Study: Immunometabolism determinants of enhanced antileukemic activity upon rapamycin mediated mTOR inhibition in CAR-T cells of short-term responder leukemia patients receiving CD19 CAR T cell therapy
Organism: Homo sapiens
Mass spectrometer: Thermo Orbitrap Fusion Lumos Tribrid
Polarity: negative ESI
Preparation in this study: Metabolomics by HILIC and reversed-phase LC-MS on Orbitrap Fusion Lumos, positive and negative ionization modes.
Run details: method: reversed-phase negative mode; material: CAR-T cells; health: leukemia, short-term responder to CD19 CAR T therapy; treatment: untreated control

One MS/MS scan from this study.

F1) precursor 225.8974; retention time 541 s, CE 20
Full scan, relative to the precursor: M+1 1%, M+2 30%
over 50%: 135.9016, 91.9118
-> Likely inorganic or metal-containing ion. A better scan would help confirm this.
